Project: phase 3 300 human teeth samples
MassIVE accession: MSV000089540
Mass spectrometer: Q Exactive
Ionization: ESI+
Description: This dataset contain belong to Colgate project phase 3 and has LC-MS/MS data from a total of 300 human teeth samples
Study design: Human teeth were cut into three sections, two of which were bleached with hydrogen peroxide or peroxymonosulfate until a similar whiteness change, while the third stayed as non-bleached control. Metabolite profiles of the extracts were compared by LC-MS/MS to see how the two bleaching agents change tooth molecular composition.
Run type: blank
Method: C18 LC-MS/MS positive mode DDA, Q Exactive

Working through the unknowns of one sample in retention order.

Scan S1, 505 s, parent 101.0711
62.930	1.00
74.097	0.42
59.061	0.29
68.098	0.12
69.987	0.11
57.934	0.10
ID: Composition C4H9N2O+; not identified further. A better scan would help confirm this. Some main peaks are unassigned, so the spectrum may be mixed.

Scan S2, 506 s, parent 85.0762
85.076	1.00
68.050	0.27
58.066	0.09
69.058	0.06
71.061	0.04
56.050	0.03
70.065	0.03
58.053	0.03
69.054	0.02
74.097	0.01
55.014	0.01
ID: Composition C4H9N2+; not identified further. A better scan would help confirm this. Estimated probability 0.98.
Peaks: 56.050: C3H6N+ loss of CH3N | 58.066: C3H8N+ loss of HCN | 68.050: C4H6N+ loss of NH3 | 71.061: C3H7N2+ loss of CH2 | 85.076: C4H9N2+ (precursor)

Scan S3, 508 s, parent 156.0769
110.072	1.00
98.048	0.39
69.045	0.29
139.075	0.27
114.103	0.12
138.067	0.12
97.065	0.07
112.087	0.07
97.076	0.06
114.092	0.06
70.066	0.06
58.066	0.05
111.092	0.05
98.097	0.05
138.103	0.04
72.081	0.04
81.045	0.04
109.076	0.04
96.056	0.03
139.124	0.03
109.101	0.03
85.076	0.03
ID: Likely histidine, NC(Cc1c[nH]cn1)C(=O)O (C6H9N3O2, [M+H]+). Estimated probability 0.78.
Chance of each structure for C6H9N3O2 [M+H]+: histidine, NC(Cc1c[nH]cn1)C(=O)O: 78% | none of these: 22%
Peaks: 58.066: C3H8N+ loss of C3H2N2O2 | 69.045: C3H5N2+ loss of C3H5NO2 | 70.066: C4H8N+ loss of C2H2N2O2 | 72.081: C4H10N+ loss of C2N2O2 | 97.076: C5H9N2+ loss of CHNO2 | 110.072: C5H8N3+ histidine immonium | 112.087: C5H10N3+ loss of CO2 | 138.067: C6H8N3O+ loss of H2O | 139.075: C6H9N3O+•

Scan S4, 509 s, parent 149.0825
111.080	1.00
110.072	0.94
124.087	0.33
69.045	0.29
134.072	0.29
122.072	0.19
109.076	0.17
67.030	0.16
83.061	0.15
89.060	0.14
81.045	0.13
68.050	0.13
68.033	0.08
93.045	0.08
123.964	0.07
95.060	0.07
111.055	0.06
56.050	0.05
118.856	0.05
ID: Tentative composition C7H9N4+. Estimated probability 0.90.
Peaks: 56.050: C3H6N+ loss of C4H3N3 | 67.030: C3H3N2+ loss of C4H6N2 | 68.050: C4H6N+ loss of C3H3N3 | 69.045: C3H5N2+ loss of C4H4N2 | 81.045: C4H5N2+ loss of C3H4N2 | 83.061: C4H7N2+ loss of C3H2N2 | 93.045: C5H5N2+ loss of C2H4N2 | 95.060: C5H7N2+ loss of C2H2N2 | 109.076: C6H9N2+ loss of CN2 | 110.072: C5H8N3+ loss of C2HN | 122.072: C6H8N3+ loss of HCN

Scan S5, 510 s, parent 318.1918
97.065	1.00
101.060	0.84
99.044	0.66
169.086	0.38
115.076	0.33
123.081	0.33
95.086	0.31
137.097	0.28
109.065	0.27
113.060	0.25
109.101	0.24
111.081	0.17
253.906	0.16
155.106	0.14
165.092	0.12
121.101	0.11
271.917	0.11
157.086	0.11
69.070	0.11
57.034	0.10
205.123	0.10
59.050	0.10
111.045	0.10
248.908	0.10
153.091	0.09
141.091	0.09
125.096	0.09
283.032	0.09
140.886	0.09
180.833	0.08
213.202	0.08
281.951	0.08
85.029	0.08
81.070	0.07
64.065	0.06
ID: Likely formula C15H24O6 ([M+NH4]+, ion C15H28NO6+). Estimated probability 0.87.
Chance of each structure for C15H24O6 [M+NH4]+: CC=COC1C(C2COC(C)(C)O2)OC2OC(C)(C)OC21: 11% | none of these: 89%
Peaks: 57.034: C3H5O+ | 59.050: C3H7O+ | 69.070: C5H9+ | 81.070: C6H9+ | 85.029: C4H5O2+ | 95.086: C7H11+ | 97.065: C6H9O+ | 99.044: C5H7O2+ | 101.060: C5H9O2+ | 109.065: C7H9O+ | 109.101: C8H13+ | 111.045: C6H7O2+ | 111.081: C7H11O+ | 113.060: C6H9O2+ | 115.076: C6H11O2+ | 121.101: C9H13+ | 123.081: C8H11O+ | 125.096: C8H13O+ | 137.097: C9H13O+ | 141.091: C8H13O2+ | 153.091: C9H13O2+ | 155.106: C9H15O2+ | 157.086: C8H13O3+ | 165.092: C10H13O2+ | 169.086: C9H13O3+ | 205.123: C13H17O2+

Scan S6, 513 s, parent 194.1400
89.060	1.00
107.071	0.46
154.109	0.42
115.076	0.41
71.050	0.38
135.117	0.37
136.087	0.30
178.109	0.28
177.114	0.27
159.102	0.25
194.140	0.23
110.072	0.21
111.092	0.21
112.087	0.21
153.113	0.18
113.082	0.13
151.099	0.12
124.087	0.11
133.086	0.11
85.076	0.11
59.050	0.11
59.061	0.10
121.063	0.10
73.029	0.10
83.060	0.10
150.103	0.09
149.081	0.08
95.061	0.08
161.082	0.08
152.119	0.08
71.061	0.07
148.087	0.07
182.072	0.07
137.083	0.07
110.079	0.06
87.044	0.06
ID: Tentative composition C9H16N5+. This ion alone may not settle the call.

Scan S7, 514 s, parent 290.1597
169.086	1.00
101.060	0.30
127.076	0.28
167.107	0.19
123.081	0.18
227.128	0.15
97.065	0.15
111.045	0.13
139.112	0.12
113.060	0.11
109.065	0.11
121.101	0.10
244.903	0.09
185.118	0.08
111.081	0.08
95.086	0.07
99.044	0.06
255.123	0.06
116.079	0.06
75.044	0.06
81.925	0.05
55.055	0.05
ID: Likely formula C13H20O6 ([M+NH4]+, ion C13H24NO6+). Estimated probability 0.89.
Chance of each structure for C13H20O6 [M+NH4]+: 6,8-dioxotridecanedioic acid, O=C(O)CCCCC(=O)CC(=O)CCCCC(=O)O: 5% | CCC1CC(=O)OC(C)CC(=O)OC(C)CC(=O)O1: 3% | CC(C)(CC(=O)CC(=O)CC(C)(C)C(=O)O)C(=O)O (in silico): 3% | none of these: 89%
Peaks: 55.055: C4H7+ | 75.044: C3H7O2+ | 95.086: C7H11+ | 97.065: C6H9O+ | 99.044: C5H7O2+ | 101.060: C5H9O2+ | 109.065: C7H9O+ | 111.045: C6H7O2+ | 111.081: C7H11O+ | 113.060: C6H9O2+ | 121.101: C9H13+ | 123.081: C8H11O+ | 127.076: C7H11O2+ | 139.112: C9H15O+ | 167.107: C10H15O2+ | 169.086: C9H13O3+ | 185.118: C10H17O3+ | 227.128: C12H19O4+ loss of CH5NO2 | 255.123: C13H19O5+ loss of H2O + NH3

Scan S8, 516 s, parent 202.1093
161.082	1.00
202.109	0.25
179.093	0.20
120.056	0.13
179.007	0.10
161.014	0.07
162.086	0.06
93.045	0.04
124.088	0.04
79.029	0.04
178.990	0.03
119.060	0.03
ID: Composition C10H12N5+; not identified further. A better scan would help confirm this. Estimated probability 0.97.
Peaks: 93.045: C5H5N2+ | 120.056: C6H6N3+ loss of C4H6N2 | 161.082: C8H9N4+ loss of C2H3N | 202.109: C10H12N5+ (precursor)

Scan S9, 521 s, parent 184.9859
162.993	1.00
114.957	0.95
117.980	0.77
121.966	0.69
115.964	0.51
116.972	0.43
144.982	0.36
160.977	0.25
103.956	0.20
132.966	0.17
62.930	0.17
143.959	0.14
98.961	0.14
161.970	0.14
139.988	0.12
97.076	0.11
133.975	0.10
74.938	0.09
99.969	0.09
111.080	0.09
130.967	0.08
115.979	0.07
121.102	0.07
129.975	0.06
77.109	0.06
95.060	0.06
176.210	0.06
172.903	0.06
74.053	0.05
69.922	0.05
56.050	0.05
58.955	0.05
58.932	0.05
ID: Reads as inorganic or metal-containing ion. Estimated probability 0.80.

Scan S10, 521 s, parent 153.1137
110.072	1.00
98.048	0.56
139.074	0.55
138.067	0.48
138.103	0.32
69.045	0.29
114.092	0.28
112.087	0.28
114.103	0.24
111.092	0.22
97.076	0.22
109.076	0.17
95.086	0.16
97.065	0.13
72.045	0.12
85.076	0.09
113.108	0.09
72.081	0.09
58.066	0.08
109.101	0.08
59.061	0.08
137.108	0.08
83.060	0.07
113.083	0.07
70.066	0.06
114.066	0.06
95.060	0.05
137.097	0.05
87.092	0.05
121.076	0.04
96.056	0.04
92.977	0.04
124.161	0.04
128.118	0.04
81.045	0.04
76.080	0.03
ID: Composition C7H13N4+; not identified further.

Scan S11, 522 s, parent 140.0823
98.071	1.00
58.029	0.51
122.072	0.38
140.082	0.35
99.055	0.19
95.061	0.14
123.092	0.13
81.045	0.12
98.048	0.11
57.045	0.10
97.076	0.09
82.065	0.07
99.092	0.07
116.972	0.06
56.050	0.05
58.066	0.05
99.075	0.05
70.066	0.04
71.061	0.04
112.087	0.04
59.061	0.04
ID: Likely formula C6H9N3O ([M+H]+, ion C6H10N3O+). Estimated probability 0.84.
Peaks: 56.050: C3H6N+ loss of C3H4N2O | 57.045: C2H5N2+ loss of C4H5NO | 58.029: C2H4NO+ loss of C4H6N2 | 58.066: C3H8N+ loss of C3H2N2O | 70.066: C4H8N+ loss of C2H2N2O | 71.061: C3H7N2+ loss of C3H3NO | 81.045: C4H5N2+ loss of C2H5NO | 82.065: C5H8N+ loss of CH2N2O | 95.061: C5H7N2+ loss of CH3NO | 97.076: C5H9N2+ loss of HNCO | 98.071: C4H8N3+ loss of C2H2O | 99.055: C4H7N2O+ loss of C2H3N | 122.072: C6H8N3+ loss of H2O | 140.082: C6H10N3O+ (precursor)

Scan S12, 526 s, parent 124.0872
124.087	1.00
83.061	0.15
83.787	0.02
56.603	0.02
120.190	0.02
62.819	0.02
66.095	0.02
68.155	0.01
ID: Composition C6H10N3+; not identified further. A better scan would help confirm this. Estimated probability 0.98.
Peaks: 83.061: C4H7N2+ loss of C2H3N | 124.087: C6H10N3+ (precursor)

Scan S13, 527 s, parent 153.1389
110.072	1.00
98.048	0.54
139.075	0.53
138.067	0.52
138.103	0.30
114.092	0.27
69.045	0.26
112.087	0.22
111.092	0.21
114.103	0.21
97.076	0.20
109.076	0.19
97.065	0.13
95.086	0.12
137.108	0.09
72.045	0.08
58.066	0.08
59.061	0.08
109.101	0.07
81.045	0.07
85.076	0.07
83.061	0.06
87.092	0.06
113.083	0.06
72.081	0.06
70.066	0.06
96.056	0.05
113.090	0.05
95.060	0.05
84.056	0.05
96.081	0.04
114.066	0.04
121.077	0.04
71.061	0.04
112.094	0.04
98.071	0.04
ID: Tentative composition C9H17N2+. The call may need more than this one scan. Some main peaks are unassigned, so the spectrum may be mixed.

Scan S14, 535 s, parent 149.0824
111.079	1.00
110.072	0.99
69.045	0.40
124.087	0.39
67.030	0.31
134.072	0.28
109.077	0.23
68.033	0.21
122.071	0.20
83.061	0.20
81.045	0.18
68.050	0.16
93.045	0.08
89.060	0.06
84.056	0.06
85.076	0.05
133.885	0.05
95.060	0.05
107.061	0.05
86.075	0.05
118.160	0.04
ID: Tentative composition C7H9N4+. Estimated probability 0.90.
Peaks: 67.030: C3H3N2+ loss of C4H6N2 | 68.050: C4H6N+ loss of C3H3N3 | 69.045: C3H5N2+ loss of C4H4N2 | 81.045: C4H5N2+ loss of C3H4N2 | 83.061: C4H7N2+ loss of C3H2N2 | 84.056: C3H6N3+ loss of C4H3N | 93.045: C5H5N2+ loss of C2H4N2 | 95.060: C5H7N2+ loss of C2H2N2 | 107.061: C6H7N2+ loss of CH2N2 | 109.077: C6H9N2+ loss of CN2 | 110.072: C5H8N3+ loss of C2HN | 122.071: C6H8N3+ loss of HCN

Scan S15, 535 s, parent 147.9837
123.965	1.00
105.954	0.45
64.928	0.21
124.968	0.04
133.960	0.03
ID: Reads as inorganic or metal-containing ion. Estimated probability 0.80.

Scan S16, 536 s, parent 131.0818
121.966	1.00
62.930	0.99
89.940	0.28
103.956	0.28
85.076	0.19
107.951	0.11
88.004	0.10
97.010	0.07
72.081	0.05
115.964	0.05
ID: Tentative composition C5H11N2O2+. Some main peaks are unassigned, so the spectrum may be mixed.
